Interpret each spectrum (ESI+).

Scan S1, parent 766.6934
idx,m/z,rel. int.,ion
1,577.521,27,C37H69O4+
2,521.458,16,C33H61O4+
3,495.442,12,C31H59O4+
4,493.426,39,C31H57O4+
5,467.411,30,C29H55O4+
6,399.362,11,C28H47O+
7,367.337,16,C27H43+
8,109.102,19,C8H13+
9,102.128,100,
10,97.102,11,C7H13+
11,95.086,37,C7H11+
12,85.102,18,C6H13+
13,83.086,20,C6H11+
14,81.071,31,C6H9+
15,71.086,26,C5H11+
16,69.071,16,C5H9+
17,67.055,20,C5H7+
18,57.071,21,C4H9+
Best ion formula, uncertain: C47H92NO6+. Class: Glycerolipids. Estimated probability 0.89. RT = 946 s

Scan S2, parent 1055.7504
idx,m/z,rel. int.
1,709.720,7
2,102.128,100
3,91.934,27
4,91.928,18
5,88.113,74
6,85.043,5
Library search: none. Formula: undetermined. By mass alone: 102.128 C6H16N+, 88.113 C5H14N+. RT = 947 s

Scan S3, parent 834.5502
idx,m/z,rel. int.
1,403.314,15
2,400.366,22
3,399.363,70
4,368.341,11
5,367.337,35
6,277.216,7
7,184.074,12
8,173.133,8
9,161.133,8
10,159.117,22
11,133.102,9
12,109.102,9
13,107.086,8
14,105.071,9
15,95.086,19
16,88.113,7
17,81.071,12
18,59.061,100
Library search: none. Formula: undetermined. By mass alone: 133.102 C10H13+, 109.102 C8H13+, 107.086 C8H11+, 105.071 C8H9+, 95.086 C7H11+, 88.113 C5H14N+, 81.071 C6H9+, 59.061 C2H7N2+. RT = 947 s

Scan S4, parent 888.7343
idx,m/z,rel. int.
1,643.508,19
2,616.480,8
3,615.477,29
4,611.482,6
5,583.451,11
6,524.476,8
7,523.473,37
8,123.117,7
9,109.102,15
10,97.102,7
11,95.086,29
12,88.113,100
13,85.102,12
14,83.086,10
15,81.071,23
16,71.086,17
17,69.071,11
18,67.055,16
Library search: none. Formula: undetermined. By mass alone: 123.117 C9H15+, 109.102 C8H13+, 97.102 C7H13+, 95.086 C7H11+, 88.113 C5H14N+, 85.102 C6H13+, 83.086 C6H11+, 81.071 C6H9+, 71.086 C5H11+, 69.071 C5H9+, 67.055 C5H7+. RT = 947 s

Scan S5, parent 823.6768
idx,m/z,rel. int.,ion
1,823.680,100,C51H92NaO6+ (precursor)
2,405.310,23,
3,404.317,28,
4,403.313,76,
5,399.363,55,
6,368.340,28,
7,367.337,65,
8,279.233,35,
9,159.117,40,C12H15+
10,109.102,36,C8H13+
11,107.086,24,C8H11+
12,97.102,24,C7H13+
13,95.086,63,C7H11+
14,83.086,26,C6H11+
15,81.071,60,C6H9+
16,71.086,26,C5H11+
17,69.071,33,C5H9+
18,67.055,27,C5H7+
Best ion formula, uncertain: C51H92NaO6+. A better scan would help confirm this. Estimated probability 0.86. RT = 948 s

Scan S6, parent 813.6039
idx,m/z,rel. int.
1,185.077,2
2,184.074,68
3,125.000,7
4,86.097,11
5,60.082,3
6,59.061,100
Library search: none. Formula: undetermined. By mass alone: 86.097 C5H12N+, 59.061 C2H7N2+. RT = 948 s

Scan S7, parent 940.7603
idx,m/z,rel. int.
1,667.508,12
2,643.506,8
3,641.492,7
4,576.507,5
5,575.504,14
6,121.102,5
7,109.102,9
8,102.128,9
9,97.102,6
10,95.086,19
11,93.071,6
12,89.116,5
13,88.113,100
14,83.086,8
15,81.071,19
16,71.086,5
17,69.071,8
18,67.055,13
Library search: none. Formula: undetermined. By mass alone: 121.102 C9H13+, 109.102 C8H13+, 102.128 C6H16N+, 97.102 C7H13+, 95.086 C7H11+, 93.071 C7H9+, 88.113 C5H14N+, 83.086 C6H11+, 81.071 C6H9+, 71.086 C5H11+, 69.071 C5H9+, 67.055 C5H7+. RT = 948 s

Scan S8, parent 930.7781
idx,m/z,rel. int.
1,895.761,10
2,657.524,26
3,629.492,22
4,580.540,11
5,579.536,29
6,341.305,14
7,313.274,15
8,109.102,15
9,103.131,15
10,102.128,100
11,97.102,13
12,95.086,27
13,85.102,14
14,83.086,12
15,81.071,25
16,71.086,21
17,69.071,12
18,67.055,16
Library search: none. Formula: undetermined. By mass alone: 109.102 C8H13+, 102.128 C6H16N+, 97.102 C7H13+, 95.086 C7H11+, 85.102 C6H13+, 83.086 C6H11+, 81.071 C6H9+, 71.086 C5H11+, 69.071 C5H9+, 67.055 C5H7+. RT = 948 s

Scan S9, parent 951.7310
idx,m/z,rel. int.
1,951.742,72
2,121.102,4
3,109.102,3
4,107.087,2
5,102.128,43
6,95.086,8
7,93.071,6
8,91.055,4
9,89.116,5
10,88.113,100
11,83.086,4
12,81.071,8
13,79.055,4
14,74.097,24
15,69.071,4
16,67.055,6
Best ion formula, uncertain: C61H98NaO6+. The selected precursor is its M+2 isotope peak. RT = 949 s

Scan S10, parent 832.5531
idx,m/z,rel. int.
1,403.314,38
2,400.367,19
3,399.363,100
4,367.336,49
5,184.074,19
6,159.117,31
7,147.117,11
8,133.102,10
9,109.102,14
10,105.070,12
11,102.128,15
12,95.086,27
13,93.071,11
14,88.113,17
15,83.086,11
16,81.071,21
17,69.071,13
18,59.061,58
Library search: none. Formula: undetermined. By mass alone: 109.102 C8H13+, 105.070 C8H9+, 102.128 C6H16N+, 95.086 C7H11+, 93.071 C7H9+, 88.113 C5H14N+, 83.086 C6H11+, 81.071 C6H9+, 69.071 C5H9+, 59.061 C2H7N2+. RT = 949 s

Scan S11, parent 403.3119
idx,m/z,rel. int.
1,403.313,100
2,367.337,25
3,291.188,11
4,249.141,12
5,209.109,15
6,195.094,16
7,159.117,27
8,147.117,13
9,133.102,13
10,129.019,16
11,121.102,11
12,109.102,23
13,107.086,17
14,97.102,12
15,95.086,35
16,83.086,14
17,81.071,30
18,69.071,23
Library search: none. Ranked ion formulas (unconfirmed): C28H39N2+, score 0.25. Precursor loses HCl to 367.337. By mass alone: 133.102 C10H13+, 121.102 C9H13+, 109.102 C8H13+, 107.086 C8H11+, 97.102 C7H13+, 95.086 C7H11+, 83.086 C6H11+, 81.071 C6H9+, 69.071 C5H9+. RT = 949 s

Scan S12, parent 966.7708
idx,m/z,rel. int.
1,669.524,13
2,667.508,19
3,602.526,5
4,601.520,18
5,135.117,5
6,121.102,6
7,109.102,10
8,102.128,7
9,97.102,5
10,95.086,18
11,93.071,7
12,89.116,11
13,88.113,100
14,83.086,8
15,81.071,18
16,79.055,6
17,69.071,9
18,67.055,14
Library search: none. Formula: undetermined. By mass alone: 121.102 C9H13+, 109.102 C8H13+, 102.128 C6H16N+, 95.086 C7H11+, 93.071 C7H9+, 88.113 C5H14N+, 83.086 C6H11+, 81.071 C6H9+, 79.055 C6H7+, 69.071 C5H9+, 67.055 C5H7+. RT = 950 s

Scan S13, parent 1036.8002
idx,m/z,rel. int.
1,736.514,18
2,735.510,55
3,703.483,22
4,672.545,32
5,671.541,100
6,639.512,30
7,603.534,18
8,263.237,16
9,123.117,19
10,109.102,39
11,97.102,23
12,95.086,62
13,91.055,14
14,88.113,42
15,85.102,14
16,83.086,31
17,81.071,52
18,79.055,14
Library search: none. Formula: undetermined. By mass alone: 123.117 C9H15+, 109.102 C8H13+, 97.102 C7H13+, 95.086 C7H11+, 91.055 C7H7+, 88.113 C5H14N+, 85.102 C6H13+, 83.086 C6H11+, 81.071 C6H9+, 79.055 C6H7+. RT = 950 s

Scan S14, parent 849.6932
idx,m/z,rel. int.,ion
1,849.696,100,C53H94NaO6+ (precursor)
2,621.487,4,C39H66NaO4+
3,569.455,5,
4,547.475,3,
5,135.117,2,C10H15+
6,121.102,4,C9H13+
7,109.102,8,C8H13+
8,95.086,17,C7H11+
9,93.071,6,C7H9+
10,91.930,7,
11,85.101,2,C6H13+
12,83.086,5,C6H11+
13,81.071,17,C6H9+
14,79.055,4,C6H7+
15,71.086,4,C5H11+
16,69.071,7,C5H9+
17,67.055,11,C5H7+
18,59.061,8,
Best ion formula, uncertain: C53H94NaO6+. RT = 951 s

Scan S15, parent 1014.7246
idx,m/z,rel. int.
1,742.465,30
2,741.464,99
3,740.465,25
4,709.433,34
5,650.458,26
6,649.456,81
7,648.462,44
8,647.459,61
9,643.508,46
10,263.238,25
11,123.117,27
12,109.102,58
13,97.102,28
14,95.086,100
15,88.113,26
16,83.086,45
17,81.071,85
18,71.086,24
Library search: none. Formula: undetermined. By mass alone: 123.117 C9H15+, 109.102 C8H13+, 97.102 C7H13+, 95.086 C7H11+, 88.113 C5H14N+, 83.086 C6H11+, 81.071 C6H9+, 71.086 C5H11+. RT = 952 s

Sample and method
Organism or sample type: Homo sapiens
Acquired on: Q-Exactive
Preparation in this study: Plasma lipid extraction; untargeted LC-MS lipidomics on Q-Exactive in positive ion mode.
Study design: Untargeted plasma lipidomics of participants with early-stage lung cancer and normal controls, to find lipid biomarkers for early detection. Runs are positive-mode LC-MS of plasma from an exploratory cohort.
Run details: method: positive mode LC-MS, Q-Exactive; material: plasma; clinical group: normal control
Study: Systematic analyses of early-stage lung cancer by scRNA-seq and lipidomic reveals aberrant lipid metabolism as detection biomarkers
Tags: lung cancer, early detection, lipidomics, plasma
